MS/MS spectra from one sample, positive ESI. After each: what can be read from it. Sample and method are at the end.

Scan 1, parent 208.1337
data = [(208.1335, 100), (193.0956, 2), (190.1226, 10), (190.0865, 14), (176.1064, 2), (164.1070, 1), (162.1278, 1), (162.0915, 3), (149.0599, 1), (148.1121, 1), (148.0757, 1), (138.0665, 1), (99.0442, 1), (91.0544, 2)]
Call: Ion formula C12H18NO2+; adduct and structure open. Retention time: 0.7 min.
Fragment ions: 208.1335: C12H18NO2+ precursor | 190.1226: C12H16NO+ (H2O lost) | 176.1064: C11H14NO+ (CH4O lost) | 164.1070: C10H14NO+ (C2H4O lost) | 162.1278: C11H16N+ (CH2O2 lost) | 162.0915: C10H12NO+ (C2H6O lost) | 149.0599: C9H9O2+ (C3H9N lost) | 148.1121: C10H14N+ (C2H4O2 lost) | 148.0757: C9H10NO+ (C3H8O lost) | 99.0442: C5H7O2+ | 91.0544: C7H7+

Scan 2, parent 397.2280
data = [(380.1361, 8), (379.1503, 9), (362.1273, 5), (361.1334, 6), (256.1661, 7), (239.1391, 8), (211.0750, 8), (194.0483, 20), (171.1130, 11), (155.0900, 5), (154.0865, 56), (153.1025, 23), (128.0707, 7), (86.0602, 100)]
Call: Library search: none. Formula: undetermined. Fragments with one fitting formula: 171.1130 C8H15N2O2+, 154.0865 C8H12NO2+, 153.1025 C8H13N2O+, 128.0707 C6H10NO2+, 86.0602 C4H8NO+. Retention time: 3.3 min.

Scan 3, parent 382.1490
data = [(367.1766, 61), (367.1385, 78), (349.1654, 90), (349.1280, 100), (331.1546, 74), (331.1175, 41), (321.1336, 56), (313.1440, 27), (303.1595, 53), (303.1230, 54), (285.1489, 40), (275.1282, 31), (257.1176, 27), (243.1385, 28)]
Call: Likely calcium adduct ion: CaC13H27N4O5Na+. Retention time: 5.4 min.

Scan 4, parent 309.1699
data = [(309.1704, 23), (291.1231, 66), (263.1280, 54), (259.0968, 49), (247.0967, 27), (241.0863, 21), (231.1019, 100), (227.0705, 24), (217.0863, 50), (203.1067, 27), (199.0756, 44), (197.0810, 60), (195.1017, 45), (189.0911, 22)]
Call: Ion formula C17H25O5+; adduct and structure open. A better scan would help confirm this. Retention time: 7.4 min.
Fragment ions: 309.1704: C17H25O5+ precursor | 263.1280: C15H19O4+ (C2H6O lost) | 247.0967: C14H15O4+ (C3H10O lost) | 231.1019: C14H15O3+ (C3H10O2 lost) | 203.1067: C13H15O2+ | 197.0810: C10H13O4+ | 195.1017: C11H15O3+ | 189.0911: C12H13O2+

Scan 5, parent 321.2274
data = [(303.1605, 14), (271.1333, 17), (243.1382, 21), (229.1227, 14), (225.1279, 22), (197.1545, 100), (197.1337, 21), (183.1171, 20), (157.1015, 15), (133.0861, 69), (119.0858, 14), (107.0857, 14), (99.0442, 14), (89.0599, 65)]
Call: C16H33O6+; most likely C16H32O6 as [M+H]+. No structure assigned. Much of the strong signal is not assigned to this ion. Retention time: 8.1 min.

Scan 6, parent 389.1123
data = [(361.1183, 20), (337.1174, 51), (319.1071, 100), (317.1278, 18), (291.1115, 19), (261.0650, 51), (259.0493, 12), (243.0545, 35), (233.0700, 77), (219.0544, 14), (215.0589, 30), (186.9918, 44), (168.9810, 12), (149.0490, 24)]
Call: Ion formula probably C17H17F4N2O4+. Retention time: 8.7 min.
Fragment ions: 361.1183: C16H17F4N2O3+ (CO lost) | 319.1071: C14H15F4N2O2+ (C3H2O2 lost) | 317.1278: C15H17F4N2O+ (C2O3 lost) | 261.0650: C11H9F4N2O+ | 259.0493: C11H7F4N2O+ | 243.0545: C11H7F4N2+ | 233.0700: C10H9F4N2+ | 219.0544: C9H7F4N2+ | 215.0589: C9H10FNO4+•

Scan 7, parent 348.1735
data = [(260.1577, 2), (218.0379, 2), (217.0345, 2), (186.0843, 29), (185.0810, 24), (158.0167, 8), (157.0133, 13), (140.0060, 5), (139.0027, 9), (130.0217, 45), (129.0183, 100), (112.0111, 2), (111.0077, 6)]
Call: Ion formula probably C16H27O8+. What was isolated is the M+1 isotope of that ion. Retention time: 9.7 min.

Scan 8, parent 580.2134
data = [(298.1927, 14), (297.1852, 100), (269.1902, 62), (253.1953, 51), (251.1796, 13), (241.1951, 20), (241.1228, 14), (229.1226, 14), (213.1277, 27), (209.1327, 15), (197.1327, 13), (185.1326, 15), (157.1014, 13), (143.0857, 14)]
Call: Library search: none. Ranked ion formulas (unconfirmed): C38H30NO5+ (score 0.17, explains 100%). Fragments with one fitting formula: 157.1014 C12H13+, 143.0857 C11H11+. Retention time: 10.5 min.

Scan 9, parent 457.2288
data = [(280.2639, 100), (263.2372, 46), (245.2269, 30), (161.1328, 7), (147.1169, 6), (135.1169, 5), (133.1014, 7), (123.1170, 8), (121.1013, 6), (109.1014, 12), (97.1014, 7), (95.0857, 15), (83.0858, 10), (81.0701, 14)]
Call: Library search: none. Formula: undetermined. Fragments with one fitting formula: 161.1328 C12H17+, 147.1169 C11H15+, 135.1169 C10H15+, 133.1014 C10H13+, 123.1170 C9H15+, 121.1013 C9H13+, 109.1014 C8H13+, 97.1014 C7H13+, 95.0857 C7H11+, 83.0858 C6H11+, 81.0701 C6H9+. Retention time: 11.2 min.

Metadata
Source given for the study: environmental samples
MS platform: Q Exactive
Study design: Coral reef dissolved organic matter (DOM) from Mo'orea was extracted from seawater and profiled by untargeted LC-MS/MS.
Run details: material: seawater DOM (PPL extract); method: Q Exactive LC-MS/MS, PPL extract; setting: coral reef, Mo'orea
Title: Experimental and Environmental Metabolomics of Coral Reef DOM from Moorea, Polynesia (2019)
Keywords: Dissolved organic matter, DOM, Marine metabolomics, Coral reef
